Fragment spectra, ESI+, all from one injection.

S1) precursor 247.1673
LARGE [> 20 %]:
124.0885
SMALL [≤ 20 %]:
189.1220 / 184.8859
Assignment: Best ion formula, uncertain: C12H19N6+. This scan alone may not settle the call. (p = 0.89). Observed at 500 s.
Fragment ions: 124.0885 = C6H10N3+

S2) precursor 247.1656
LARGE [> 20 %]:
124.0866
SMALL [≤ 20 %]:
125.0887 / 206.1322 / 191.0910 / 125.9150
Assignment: Best ion formula, uncertain: C12H19N6+. This scan alone may not settle the call. (p = 0.86). Observed at 468 s.
Fragment ions: 124.0866 = C6H10N3+

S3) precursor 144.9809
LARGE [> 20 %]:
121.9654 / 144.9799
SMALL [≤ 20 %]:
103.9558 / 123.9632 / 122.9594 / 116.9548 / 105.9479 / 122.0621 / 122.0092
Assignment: Likely inorganic or metal-containing ion. (p = 0.80). Observed at 596 s.

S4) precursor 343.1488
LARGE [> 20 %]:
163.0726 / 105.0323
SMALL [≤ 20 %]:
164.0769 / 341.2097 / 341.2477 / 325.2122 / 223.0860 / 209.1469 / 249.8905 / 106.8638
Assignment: Best ion formula, uncertain: C20H23O5+. This scan alone may not settle the call. Some main peaks are unassigned, so the spectrum may be mixed. Observed at 523 s.

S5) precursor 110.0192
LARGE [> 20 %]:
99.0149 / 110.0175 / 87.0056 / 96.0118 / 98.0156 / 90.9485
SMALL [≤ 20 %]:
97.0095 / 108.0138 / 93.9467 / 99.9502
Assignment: Reads as magnesium adduct ion (MgC2H7O2Na+). (p = 0.81). Observed at 600 s.

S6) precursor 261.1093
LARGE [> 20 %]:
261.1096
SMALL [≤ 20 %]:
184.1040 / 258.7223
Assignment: Best ion formula, uncertain: C15H17O4+. This scan alone may not settle the call. Observed at 516 s.

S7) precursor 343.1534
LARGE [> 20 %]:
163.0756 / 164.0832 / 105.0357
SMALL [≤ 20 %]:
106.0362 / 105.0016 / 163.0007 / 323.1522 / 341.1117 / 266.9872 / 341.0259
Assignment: [M+H]+ of C20H22O5; probably Di(propylene glycol) dibenzoate, CC(COCC(C)OC(=O)c1ccccc1)OC(=O)c1ccccc1 or a near isomer. This scan alone may not settle the call. (p = 0.79). Observed at 485 s.
Chance of each structure for C20H22O5 [M+H]+: 0.39 Di(propylene glycol) dibenzoate, CC(COCC(C)OC(=O)c1ccccc1)OC(=O)c1ccccc1; 0.09 2-(2-benzoyloxypropoxy)propyl benzoate, CC(COC(=O)c1ccccc1)OCC(C)OC(=O)c1ccccc1; 0.08 3-(3-benzoyloxypropoxy)propyl benzoate, O=C(OCCCOCCCOC(=O)c1ccccc1)c1ccccc1; 0.07 2-(1-benzoyloxypropan-2-yloxy)propyl benzoate, CC(COC(=O)c1ccccc1)OC(C)COC(=O)c1ccccc1; 0.37 other
Fragment ions: 163.0756 = C10H11O2+

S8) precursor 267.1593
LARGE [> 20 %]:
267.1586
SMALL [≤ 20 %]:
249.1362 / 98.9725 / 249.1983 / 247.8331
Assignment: Best ion formula, uncertain: C15H23O4+. This scan alone may not settle the call. Observed at 495 s.

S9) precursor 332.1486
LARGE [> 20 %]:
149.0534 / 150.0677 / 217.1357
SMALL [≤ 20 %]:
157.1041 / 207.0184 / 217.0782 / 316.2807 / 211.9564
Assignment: Ion formula C18H22NO5+; adduct and structure open. This scan alone may not settle the call. Some main peaks are unassigned, so the spectrum may be mixed. Observed at 473 s.

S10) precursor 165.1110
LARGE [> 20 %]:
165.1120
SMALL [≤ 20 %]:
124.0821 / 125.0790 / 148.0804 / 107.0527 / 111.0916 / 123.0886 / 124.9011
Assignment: Best ion formula, uncertain: C8H13N4+. This scan alone may not settle the call. Observed at 597 s.

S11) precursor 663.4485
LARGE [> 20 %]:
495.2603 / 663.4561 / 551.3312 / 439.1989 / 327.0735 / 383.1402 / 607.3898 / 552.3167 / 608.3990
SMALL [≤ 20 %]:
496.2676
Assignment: [M+H]+ of C42H63O4P, probably Tris(2,4-di-tert-butylphenyl)phosphate, CC(C)(C)c1ccc(OP(=O)(Oc2ccc(C(C)(C)C)cc2C(C)(C)C)Oc2ccc(C(C)(C)C)cc2C(C)(C)C)c(C(C)(C)C)c1. Likely class: Organic phosphoric acids and derivatives. (p = 0.81). Observed at 520 s.
Chance of each structure for C42H63O4P [M+H]+: 0.81 Tris(2,4-di-tert-butylphenyl)phosphate, CC(C)(C)c1ccc(OP(=O)(Oc2ccc(C(C)(C)C)cc2C(C)(C)C)Oc2ccc(C(C)(C)C)cc2C(C)(C)C)c(C(C)(C)C)c1; 0.19 other
Fragment ions: 383.1402 = C22H24O4P+; 439.1989 = C26H32O4P+; 495.2603 = C30H40O4P+; 551.3312 = C34H48O4P+; 607.3898 = C38H56O4P+ loss of C4H8; 663.4561 = precursor

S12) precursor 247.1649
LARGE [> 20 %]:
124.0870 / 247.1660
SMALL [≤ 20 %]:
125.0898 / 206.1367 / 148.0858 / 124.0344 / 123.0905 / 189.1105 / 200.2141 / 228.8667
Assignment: Best ion formula, uncertain: C12H19N6+. This scan alone may not settle the call. (p = 0.86). Observed at 598 s.
Fragment ions: 124.0870 = C6H10N3+; 148.0858 = C8H10N3+ loss of C4H9N3; 247.1660 = precursor

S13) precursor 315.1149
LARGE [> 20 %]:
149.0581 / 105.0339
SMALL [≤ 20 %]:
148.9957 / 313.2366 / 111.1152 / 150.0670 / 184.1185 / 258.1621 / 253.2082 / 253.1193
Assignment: By mass alone: 111.1152 C8H15+. Tentative formulas, best first: C11H20N2NaO7+ (66% of fragment height). Observed at 549 s.

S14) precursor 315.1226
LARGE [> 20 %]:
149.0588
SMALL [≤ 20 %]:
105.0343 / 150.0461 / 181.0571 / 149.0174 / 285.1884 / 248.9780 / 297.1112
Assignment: [M+H]+ of C18H18O5, probably Diethylene glycol dibenzoate, O=C(OCCOCCOC(=O)c1ccccc1)c1ccccc1. (p = 0.77). Observed at 483 s.
Chance of each structure for C18H18O5 [M+H]+: 0.77 Diethylene glycol dibenzoate, O=C(OCCOCCOC(=O)c1ccccc1)c1ccccc1; 0.23 other
Fragment ions: 105.0343 = C7H5O+ benzoyl; 149.0588 = C9H9O2+ (piece *CCOC(=O)c1ccccc1); 297.1112 = C18H17O4+ loss of H2O

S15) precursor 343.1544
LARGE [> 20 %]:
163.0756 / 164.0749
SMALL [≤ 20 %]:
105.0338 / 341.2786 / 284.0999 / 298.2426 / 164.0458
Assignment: [M+H]+ of C20H22O5; best candidate, uncertain: Di(propylene glycol) dibenzoate, CC(COCC(C)OC(=O)c1ccccc1)OC(=O)c1ccccc1. This scan alone may not settle the call. (p = 0.51). Observed at 521 s.
Chance of each structure for C20H22O5 [M+H]+: 0.51 Di(propylene glycol) dibenzoate, CC(COCC(C)OC(=O)c1ccccc1)OC(=O)c1ccccc1; 0.19 2-(2-benzoyloxypropoxy)propyl benzoate, CC(COC(=O)c1ccccc1)OCC(C)OC(=O)c1ccccc1; 0.08 3-(3-benzoyloxypropoxy)propyl benzoate, O=C(OCCCOCCCOC(=O)c1ccccc1)c1ccccc1; 0.22 other
Fragment ions: 105.0338 = C7H5O+; 163.0756 = C10H11O2+

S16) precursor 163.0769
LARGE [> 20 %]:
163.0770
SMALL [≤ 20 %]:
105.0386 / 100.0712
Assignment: Ion formula C10H11O2+; adduct and structure open. This scan alone may not settle the call. Observed at 553 s.

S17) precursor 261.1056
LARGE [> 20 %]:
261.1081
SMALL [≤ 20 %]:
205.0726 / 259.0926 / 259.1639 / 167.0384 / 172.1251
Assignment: Best ion formula, uncertain: C13H18NaO4+. Another ion of the same compound would help confirm this. Observed at 482 s.

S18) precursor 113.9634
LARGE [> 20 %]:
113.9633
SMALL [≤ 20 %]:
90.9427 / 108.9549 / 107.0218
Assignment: Likely inorganic or metal-containing ion. This scan alone may not settle the call. (p = 0.78). Observed at 599 s.

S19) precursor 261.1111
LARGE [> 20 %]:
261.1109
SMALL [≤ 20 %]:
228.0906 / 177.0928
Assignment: Best ion formula, uncertain: C15H17O4+. This scan alone may not settle the call. Observed at 549 s.

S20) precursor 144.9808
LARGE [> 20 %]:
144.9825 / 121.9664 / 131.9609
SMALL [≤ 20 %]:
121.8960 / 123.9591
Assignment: Best ion formula, uncertain: C5H2N2NaS+. This scan alone may not settle the call. Some main peaks are unassigned, so the spectrum may be mixed. Observed at 572 s.

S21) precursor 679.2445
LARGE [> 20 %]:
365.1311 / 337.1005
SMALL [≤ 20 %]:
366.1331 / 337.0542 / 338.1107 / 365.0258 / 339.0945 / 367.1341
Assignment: Not annotated. Observed at 589 s.

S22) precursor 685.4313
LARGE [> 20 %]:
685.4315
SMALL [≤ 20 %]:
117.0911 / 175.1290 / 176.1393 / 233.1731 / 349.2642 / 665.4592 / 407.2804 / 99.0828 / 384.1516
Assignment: Best ion formula, uncertain: C42H63NaO4P+. Another ion of the same compound would help confirm this. Observed at 520 s.

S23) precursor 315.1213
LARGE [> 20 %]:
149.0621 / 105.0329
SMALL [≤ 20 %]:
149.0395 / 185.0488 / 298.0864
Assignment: [M+H]+ of C18H18O5, probably Diethylene glycol dibenzoate, O=C(OCCOCCOC(=O)c1ccccc1)c1ccccc1. Some main peaks are unassigned, so the spectrum may be mixed. Observed at 515 s.

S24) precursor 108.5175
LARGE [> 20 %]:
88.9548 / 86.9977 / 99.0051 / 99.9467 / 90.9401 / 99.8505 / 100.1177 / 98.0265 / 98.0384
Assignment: Likely inorganic or metal-containing ion. This scan alone may not settle the call. (p = 0.65). Observed at 598 s.

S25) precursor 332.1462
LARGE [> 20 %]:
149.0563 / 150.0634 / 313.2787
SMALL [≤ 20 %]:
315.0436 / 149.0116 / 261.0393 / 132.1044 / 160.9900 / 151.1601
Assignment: Best ion formula, uncertain: C18H22NO5+. This scan alone may not settle the call. Some main peaks are unassigned, so the spectrum may be mixed. Observed at 427 s.

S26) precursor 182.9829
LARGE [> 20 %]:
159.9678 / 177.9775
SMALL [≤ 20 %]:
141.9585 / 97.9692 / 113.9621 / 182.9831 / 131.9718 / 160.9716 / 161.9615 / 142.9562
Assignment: Likely inorganic or metal-containing ion. (p = 0.80). Observed at 599 s.

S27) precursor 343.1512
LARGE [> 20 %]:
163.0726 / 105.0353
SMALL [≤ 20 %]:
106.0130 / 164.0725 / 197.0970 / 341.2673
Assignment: Ion formula C20H23O5+; adduct and structure open. This scan alone may not settle the call. Some main peaks are unassigned, so the spectrum may be mixed. Observed at 452 s.

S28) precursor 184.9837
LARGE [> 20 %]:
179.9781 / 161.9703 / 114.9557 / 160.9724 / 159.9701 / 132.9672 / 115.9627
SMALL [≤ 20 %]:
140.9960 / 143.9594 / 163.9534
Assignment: Likely inorganic or metal-containing ion. This scan alone may not settle the call. (p = 0.76). Observed at 598 s.

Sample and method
Instrument: maXis
Method: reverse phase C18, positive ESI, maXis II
Run type: blank
Project: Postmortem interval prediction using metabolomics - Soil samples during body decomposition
